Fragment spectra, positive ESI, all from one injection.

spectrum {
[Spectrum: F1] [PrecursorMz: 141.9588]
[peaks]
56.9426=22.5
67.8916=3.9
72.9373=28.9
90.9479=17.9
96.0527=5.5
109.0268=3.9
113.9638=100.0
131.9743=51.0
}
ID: Likely inorganic or metal-containing ion. Retention time: 648 s. Collision energy 30.

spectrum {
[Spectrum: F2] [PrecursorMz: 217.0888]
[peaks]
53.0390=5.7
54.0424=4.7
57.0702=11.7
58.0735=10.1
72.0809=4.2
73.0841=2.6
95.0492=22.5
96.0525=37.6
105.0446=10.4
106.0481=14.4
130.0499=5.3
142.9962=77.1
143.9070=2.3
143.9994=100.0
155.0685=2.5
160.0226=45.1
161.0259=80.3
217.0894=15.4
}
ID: Likely magnesium adduct ion: MgC4H16N3O4Na+. Retention time: 648 s. Collision energy 30.

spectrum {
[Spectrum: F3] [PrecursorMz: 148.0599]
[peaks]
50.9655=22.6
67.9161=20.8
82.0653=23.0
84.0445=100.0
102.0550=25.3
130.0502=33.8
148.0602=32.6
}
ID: [M+H]+ of C5H9NO4, probably glutamic acid, NC(CCC(=O)O)C(=O)O. Retention time: 649 s. Collision energy 30.
Possible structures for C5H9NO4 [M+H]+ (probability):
glutamic acid, NC(CCC(=O)O)C(=O)O, p=0.90
not listed, p=0.10
Annotated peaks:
84.0445 = C4H6NO+
102.0550 = C4H8NO2+
130.0502 = C5H8NO3+
148.0602 = C5H10NO4+ (precursor)

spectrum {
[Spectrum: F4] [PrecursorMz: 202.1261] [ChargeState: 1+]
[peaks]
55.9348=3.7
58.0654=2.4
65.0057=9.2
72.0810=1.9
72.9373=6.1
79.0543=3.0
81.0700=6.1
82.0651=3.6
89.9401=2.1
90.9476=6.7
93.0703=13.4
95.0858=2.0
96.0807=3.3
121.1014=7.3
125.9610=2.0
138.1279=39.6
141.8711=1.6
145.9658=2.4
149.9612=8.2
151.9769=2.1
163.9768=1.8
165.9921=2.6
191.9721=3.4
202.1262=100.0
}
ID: [M+H]+ of C10H19NOS, probably 9-methanesulfinylnonanenitrile, C[S+]([O-])CCCCCCCCC#N. Retention time: 649 s. Collision energy 30.
Possible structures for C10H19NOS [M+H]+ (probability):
9-methanesulfinylnonanenitrile, C[S+]([O-])CCCCCCCCC#N, p=0.81
not listed, p=0.19
Annotated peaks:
58.0654 = C3H8N+
65.0057 = CH5OS+
72.0810 = C4H10N+
79.0543 = C6H7+
81.0700 = C6H9+
82.0651 = C5H8N+ (*CCCCC#N)
93.0703 = C7H9+
95.0858 = C7H11+
96.0807 = C6H10N+ (*CCCCCC#N)
121.1014 = C9H13+
138.1279 = C9H16N+ (*CCCCCCCCC#N)
202.1262 = C10H20NOS+ (precursor)

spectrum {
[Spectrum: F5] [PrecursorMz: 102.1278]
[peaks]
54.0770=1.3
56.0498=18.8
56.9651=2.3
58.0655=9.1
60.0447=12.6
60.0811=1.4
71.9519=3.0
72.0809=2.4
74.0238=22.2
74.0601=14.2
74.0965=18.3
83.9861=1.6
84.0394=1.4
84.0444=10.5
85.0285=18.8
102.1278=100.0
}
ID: Ion C6H16N+, likely [M+H]+ of C6H15N; structure open. The spectrum may be mixed. Retention time: 649 s. Collision energy 30.

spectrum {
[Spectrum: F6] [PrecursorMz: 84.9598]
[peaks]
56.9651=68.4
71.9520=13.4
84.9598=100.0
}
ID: Likely inorganic or metal-containing ion. Retention time: 649 s. Collision energy 30.

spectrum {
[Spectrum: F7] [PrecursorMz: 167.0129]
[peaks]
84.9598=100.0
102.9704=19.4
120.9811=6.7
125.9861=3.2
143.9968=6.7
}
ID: Likely inorganic or metal-containing ion. Retention time: 649 s. Collision energy 30.

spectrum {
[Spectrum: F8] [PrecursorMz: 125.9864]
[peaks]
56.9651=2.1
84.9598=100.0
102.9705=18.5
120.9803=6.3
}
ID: Likely calcium adduct ion: CaC3H4NO2+. Retention time: 650 s. Collision energy 30.

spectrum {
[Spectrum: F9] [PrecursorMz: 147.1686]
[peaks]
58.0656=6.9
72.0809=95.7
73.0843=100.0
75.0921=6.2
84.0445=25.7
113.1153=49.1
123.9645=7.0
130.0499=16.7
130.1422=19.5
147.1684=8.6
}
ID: The ion is C7H20N3+. What was isolated is the M+1 isotope of that ion. Retention time: 651 s. Collision energy 30.

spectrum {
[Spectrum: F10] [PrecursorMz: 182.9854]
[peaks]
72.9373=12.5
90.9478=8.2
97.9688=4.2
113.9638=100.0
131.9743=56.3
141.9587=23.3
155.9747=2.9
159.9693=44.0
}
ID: Likely inorganic or metal-containing ion. Retention time: 651 s. Collision energy 30.

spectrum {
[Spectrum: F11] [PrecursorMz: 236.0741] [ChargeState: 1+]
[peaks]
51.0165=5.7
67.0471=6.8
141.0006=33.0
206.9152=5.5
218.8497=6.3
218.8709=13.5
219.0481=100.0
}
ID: Tentative composition C12H14NO2S+. Retention time: 651 s. Collision energy 30.
Annotated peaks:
141.0006 = C6H5O2S+
219.0481 = C12H11O2S+

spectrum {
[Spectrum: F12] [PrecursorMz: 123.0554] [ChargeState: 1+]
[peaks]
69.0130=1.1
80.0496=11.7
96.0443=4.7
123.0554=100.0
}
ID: Tentatively Nicotinamide, NC(=O)c1cccnc1 or a related isomer (C6H6N2O, [M+H]+). Retention time: 651 s. Collision energy 30.
Possible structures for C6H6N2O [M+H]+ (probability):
Nicotinamide, NC(=O)c1cccnc1, p=0.48
Isonicotinamide, NC(=O)c1ccncc1, p=0.20
not listed, p=0.32
Annotated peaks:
80.0496 = C5H6N+
96.0443 = C5H6NO+
123.0554 = C6H7N2O+ (precursor)

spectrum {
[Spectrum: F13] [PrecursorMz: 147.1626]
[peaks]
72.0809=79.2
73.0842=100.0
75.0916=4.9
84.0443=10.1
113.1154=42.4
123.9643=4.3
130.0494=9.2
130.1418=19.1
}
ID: No annotation. The spectrum may be mixed. Retention time: 651 s. Collision energy 30.

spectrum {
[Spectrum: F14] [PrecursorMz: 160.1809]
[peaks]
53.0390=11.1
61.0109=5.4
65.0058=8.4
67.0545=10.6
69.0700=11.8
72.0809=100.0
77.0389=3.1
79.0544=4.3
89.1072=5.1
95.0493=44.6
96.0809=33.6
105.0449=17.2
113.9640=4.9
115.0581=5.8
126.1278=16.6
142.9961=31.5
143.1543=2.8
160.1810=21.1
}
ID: The ion is C8H22N3+. The spectrum may be mixed. Retention time: 652 s. Collision energy 30.

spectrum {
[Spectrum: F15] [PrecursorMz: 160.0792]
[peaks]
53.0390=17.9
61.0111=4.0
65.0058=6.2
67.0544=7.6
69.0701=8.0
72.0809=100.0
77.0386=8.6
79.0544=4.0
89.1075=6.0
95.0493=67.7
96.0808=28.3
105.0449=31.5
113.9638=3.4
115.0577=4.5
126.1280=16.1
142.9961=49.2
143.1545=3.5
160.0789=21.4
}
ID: [M+H]+ of C7H13NOS, probably 6-methylsulfinylhexanenitrile, C[S+]([O-])CCCCCC#N. The spectrum may be mixed. Retention time: 652 s. Collision energy 30.
Possible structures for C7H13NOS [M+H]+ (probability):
6-methylsulfinylhexanenitrile, C[S+]([O-])CCCCCC#N, p=0.72
not listed, p=0.28
Annotated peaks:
53.0390 = C4H5+
61.0111 = C2H5S+
65.0058 = CH5OS+
67.0544 = C5H7+
69.0701 = C5H9+
72.0809 = C4H10N+
77.0386 = C6H5+
95.0493 = C6H7O+
96.0808 = C6H10N+ (*CCCCCC#N)
115.0577 = C6H11S+
160.0789 = C7H14NOS+ (precursor)

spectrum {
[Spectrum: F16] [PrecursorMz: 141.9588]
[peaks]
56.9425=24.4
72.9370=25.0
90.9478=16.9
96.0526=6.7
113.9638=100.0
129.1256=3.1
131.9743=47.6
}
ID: Likely inorganic or metal-containing ion. Retention time: 652 s. Collision energy 30.

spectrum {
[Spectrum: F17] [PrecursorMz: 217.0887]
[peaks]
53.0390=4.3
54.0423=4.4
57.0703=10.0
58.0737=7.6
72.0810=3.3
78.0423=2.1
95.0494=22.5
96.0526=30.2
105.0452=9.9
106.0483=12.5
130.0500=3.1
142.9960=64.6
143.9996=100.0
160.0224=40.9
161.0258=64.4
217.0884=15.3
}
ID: Likely magnesium adduct ion: MgC4H16N3O4Na+. Retention time: 652 s. Collision energy 30.

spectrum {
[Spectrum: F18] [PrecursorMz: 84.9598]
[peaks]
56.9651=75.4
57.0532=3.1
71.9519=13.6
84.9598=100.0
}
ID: Likely inorganic or metal-containing ion. Retention time: 652 s. Collision energy 30.

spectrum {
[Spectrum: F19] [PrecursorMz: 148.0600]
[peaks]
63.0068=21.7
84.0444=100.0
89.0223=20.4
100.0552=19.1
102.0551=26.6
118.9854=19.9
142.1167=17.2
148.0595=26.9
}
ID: [M+H]+ of C5H9NO4, probably glutamic acid, NC(CCC(=O)O)C(=O)O. A better scan would help confirm this. Retention time: 652 s. Collision energy 30.
Possible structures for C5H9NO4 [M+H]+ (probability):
glutamic acid, NC(CCC(=O)O)C(=O)O, p=0.83
not listed, p=0.17
Annotated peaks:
63.0068 = CH3O3+
84.0444 = C4H6NO+
102.0551 = C4H8NO2+
148.0595 = C5H10NO4+ (precursor)

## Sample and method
Source: Arabidopsis thaliana
MS platform: Thermo Q Exactive HF hybrid Orbitrap
Sample: material: plant tissue; method: HILIC amide, positive mode
Title: Arabidopsis Nit1 knockout metabolomics
Accession: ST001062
